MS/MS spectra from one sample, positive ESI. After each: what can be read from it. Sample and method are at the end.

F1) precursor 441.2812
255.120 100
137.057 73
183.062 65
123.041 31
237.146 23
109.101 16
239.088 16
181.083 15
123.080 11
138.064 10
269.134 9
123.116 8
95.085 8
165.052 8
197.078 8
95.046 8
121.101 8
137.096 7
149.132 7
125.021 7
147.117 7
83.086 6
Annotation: By mass alone: 149.132 C11H17+, 147.117 C11H15+, 123.116 C9H15+, 121.101 C9H13+, 109.101 C8H13+, 95.085 C7H11+, 83.086 C6H11+. Formula candidates: C22H42NaO7+ (100% of fragment height). tR 10.1 min.

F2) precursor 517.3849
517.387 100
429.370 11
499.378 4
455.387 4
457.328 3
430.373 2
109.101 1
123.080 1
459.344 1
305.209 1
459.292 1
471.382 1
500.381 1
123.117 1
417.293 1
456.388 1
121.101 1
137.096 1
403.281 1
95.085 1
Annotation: Formula candidates: C32H53O5+ (83% of fragment height); C30H54NaO5+ (87% of fragment height). If C32H53O5+: fragment formulas: 499.378 C32H51O4+, 471.382 C31H51O3+, 459.344 C29H47O4+, 457.328 C29H45O4+, 455.387 C31H51O2+, 429.370 C29H49O2+, 403.281 C25H39O4+, 305.209 C19H29O3+, 137.096 C9H13O+, 123.117 C9H15+, 121.101 C9H13+, 109.101 C8H13+, 95.085 C7H11+. tR 10.3 min.

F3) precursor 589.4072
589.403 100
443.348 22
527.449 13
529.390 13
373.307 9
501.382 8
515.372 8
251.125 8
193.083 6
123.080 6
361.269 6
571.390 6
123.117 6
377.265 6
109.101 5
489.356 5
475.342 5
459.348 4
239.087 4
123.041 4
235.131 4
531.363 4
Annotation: Losses from the precursor: C6H10O4 to 443.348. By mass alone: 123.117 C9H15+, 109.101 C8H13+. tR 10.4 min.

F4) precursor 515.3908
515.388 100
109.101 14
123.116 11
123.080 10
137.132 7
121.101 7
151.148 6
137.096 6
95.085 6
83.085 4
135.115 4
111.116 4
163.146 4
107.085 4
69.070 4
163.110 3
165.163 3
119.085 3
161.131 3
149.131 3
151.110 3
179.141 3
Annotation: C27H56NaO7+; most likely C27H56O7 as [M+Na]+. No structure assigned. Another ion of the same compound would help confirm this. Estimated probability 0.89. tR 10.9 min.
Peak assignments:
69.070 = C5H9+
83.085 = C6H11+
95.085 = C7H11+
107.085 = C8H11+
109.101 = C8H13+
111.116 = C8H15+
119.085 = C9H11+
121.101 = C9H13+
123.116 = C9H15+
135.115 = C10H15+
137.096 = C9H13O+
137.132 = C10H17+
149.131 = C11H17+
151.110 = C10H15O+
151.148 = C11H19+
161.131 = C12H17+
163.110 = C11H15O+
165.163 = C12H21+
179.141 = C10H20NaO+
515.388 = C27H56NaO7+ (precursor)

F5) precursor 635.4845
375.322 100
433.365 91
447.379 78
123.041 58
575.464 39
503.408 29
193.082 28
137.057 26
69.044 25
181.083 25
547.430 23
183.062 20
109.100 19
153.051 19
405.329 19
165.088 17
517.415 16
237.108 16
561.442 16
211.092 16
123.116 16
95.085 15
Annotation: Ion formula probably C36H68NaO7+. Another ion of the same compound would help confirm this. Estimated probability 0.89. tR 11.2 min.
Peak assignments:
95.085 = C7H11+
109.100 = C8H13+
123.116 = C9H15+
137.057 = C6H10NaO2+
153.051 = C6H10NaO3+
165.088 = C8H14NaO2+
181.083 = C8H14NaO3+
183.062 = C7H12NaO4+
193.082 = C9H14NaO3+
211.092 = C9H16NaO4+
237.108 = C11H18NaO4+
375.322 = C23H44NaO2+
503.408 = C30H56NaO4+
547.430 = C32H60NaO5+ (C4H8O2 lost)
575.464 = C34H64NaO5+ (C2H4O2 lost)

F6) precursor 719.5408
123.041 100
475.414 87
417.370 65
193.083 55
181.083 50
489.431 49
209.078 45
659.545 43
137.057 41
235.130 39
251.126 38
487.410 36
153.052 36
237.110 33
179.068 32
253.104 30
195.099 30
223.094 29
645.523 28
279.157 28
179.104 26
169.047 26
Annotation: Formula candidates: C41H76NaO8+ (96% of fragment height). tR 11.6 min.

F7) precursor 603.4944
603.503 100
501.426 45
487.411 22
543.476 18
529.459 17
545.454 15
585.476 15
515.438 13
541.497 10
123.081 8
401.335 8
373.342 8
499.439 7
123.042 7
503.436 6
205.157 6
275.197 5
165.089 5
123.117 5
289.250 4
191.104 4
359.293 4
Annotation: Losses from the precursor: C2H4O2 to 543.476. By mass alone: 123.117 C9H15+. tR 12.0 min.

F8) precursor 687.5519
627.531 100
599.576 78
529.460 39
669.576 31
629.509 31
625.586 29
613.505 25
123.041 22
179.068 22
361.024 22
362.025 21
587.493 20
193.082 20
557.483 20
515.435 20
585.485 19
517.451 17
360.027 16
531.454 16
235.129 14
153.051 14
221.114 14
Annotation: Reads as inorganic or metal-containing ion. This scan alone may not settle the call. Estimated probability 0.74. tR 12.0 min.

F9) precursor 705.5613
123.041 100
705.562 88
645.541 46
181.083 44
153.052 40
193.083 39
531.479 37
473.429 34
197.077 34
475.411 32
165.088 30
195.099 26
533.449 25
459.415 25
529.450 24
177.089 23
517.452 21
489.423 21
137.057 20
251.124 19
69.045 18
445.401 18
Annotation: Losses from the precursor: C2H4O2 to 645.541. By mass alone: 69.045 C3H5N2+. tR 12.0 min.

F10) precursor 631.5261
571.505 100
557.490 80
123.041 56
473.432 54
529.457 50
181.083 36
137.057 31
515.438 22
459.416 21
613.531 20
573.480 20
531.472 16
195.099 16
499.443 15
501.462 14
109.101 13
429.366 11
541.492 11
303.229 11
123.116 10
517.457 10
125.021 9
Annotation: Losses from the precursor: C2H4O2 to 571.505. By mass alone: 109.101 C8H13+. Formula candidates: C38H72NaO5+ (92% of fragment height). tR 12.4 min.

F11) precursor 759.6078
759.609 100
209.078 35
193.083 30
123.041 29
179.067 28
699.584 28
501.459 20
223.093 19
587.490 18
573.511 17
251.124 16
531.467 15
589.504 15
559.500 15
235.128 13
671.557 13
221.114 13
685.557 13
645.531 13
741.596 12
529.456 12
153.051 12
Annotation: Losses from the precursor: H2O to 741.596, C2H4O2 to 699.584. tR 12.4 min.

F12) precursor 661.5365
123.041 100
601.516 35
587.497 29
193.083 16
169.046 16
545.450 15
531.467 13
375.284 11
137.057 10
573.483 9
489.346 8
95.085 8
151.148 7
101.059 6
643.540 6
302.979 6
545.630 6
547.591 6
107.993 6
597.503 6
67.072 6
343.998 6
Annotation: Losses from the precursor: C2H4O2 to 601.516. By mass alone: 151.148 C11H19+, 95.085 C7H11+. tR 12.5 min.

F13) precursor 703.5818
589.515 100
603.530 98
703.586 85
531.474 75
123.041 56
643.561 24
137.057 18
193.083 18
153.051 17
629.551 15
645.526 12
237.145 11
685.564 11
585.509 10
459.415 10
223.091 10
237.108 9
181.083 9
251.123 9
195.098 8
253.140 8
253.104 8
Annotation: Losses from the precursor: C2H4O2 to 643.561. tR 12.5 min.

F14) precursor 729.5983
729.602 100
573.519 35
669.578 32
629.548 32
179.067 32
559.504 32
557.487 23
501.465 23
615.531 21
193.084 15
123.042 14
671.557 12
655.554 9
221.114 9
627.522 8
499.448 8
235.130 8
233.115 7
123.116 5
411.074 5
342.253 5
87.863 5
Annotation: Losses from the precursor: C2H4O2 to 669.578. By mass alone: 123.116 C9H15+. tR 12.5 min.

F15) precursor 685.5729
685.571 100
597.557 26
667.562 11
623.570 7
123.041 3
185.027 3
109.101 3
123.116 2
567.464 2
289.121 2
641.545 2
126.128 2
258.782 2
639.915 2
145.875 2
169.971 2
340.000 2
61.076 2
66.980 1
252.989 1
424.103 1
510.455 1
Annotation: Losses from the precursor: H2O to 667.562. By mass alone: 126.128 C8H16N+, 109.101 C8H13+, 61.076 C2H9N2+. Formula candidates: C39H77N2O7+ (73% of fragment height). tR 12.8 min.

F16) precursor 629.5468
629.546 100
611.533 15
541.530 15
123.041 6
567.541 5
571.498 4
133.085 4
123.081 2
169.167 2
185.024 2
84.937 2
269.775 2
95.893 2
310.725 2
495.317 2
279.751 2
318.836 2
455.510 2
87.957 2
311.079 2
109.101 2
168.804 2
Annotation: Losses from the precursor: H2O to 611.533. By mass alone: 109.101 C8H13+. tR 13.6 min.

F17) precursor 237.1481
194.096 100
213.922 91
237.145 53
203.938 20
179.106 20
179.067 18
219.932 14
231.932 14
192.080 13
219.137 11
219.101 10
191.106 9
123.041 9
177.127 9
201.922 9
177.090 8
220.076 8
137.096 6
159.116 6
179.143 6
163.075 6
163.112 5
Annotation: Ion formula probably C14H21O3+. tR 14.5 min.

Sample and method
MS platform: LTQ Orbitrap Elite
This injection: run type: standard; material: sea spray aerosol on filter
Study: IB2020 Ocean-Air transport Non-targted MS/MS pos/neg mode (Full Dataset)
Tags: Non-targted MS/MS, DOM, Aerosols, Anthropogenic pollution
